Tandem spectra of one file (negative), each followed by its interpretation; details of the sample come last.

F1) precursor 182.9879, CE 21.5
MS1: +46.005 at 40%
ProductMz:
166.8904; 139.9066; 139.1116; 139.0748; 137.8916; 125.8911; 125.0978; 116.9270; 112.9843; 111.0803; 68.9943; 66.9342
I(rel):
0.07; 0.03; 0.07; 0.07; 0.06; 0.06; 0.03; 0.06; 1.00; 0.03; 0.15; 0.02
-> Reads as inorganic or metal-containing ion. RT 16.8 min.

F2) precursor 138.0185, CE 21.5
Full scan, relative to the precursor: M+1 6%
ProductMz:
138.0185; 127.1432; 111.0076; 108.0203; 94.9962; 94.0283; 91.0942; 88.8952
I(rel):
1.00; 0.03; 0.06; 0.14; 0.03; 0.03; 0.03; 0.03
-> Reads as inorganic or metal-containing ion. This scan alone may not settle the call. RT 16.8 min.

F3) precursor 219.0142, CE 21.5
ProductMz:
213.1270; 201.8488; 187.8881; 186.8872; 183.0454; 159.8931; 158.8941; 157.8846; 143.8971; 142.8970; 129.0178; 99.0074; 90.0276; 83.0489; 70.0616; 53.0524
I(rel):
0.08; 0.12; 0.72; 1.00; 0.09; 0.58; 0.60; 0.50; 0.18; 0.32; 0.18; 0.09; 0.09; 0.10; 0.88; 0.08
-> Reads as inorganic or metal-containing ion. The spectrum may be mixed. RT 16.8 min.

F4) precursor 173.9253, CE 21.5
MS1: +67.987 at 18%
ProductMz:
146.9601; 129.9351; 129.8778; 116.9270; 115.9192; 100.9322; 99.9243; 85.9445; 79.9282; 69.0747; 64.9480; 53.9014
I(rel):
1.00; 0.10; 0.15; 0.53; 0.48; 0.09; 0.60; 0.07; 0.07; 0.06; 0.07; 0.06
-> Reads as inorganic or metal-containing ion. RT 16.8 min.

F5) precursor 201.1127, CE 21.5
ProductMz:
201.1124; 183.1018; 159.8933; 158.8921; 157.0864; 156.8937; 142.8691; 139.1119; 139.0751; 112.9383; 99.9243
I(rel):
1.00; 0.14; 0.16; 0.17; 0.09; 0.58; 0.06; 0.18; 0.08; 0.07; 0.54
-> Ion formula probably C10H17O4-. This scan alone may not settle the call. The spectrum may be mixed. RT 16.8 min.

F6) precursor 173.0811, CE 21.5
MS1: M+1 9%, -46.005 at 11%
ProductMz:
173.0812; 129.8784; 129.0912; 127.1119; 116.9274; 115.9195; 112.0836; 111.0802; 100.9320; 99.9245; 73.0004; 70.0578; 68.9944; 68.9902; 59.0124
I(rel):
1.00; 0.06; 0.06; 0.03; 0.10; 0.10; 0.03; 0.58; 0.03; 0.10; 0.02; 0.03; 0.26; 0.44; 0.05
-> Reads as inorganic or metal-containing ion. This scan alone may not settle the call. RT 16.8 min.

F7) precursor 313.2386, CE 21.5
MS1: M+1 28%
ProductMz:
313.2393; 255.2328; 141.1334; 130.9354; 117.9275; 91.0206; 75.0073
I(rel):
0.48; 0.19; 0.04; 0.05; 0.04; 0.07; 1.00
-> Ion C18H33O4-, likely [M-H]- of C18H34O4; structure open. RT 16.9 min.

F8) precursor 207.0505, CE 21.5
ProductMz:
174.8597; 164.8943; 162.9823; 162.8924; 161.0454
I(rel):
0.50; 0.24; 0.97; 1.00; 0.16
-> Reads as inorganic or metal-containing ion. The spectrum may be mixed. RT 16.9 min.

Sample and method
Species: Solanum lycopersicum
Mass spectrometer: Thermo Q Exactive Plus Orbitrap
Extract: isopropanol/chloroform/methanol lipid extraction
Treatment: hypoxia (48 h waterlogging)
Strain: Moneymaker
Material: roots
Method: C30 reversed phase, negative mode
Title: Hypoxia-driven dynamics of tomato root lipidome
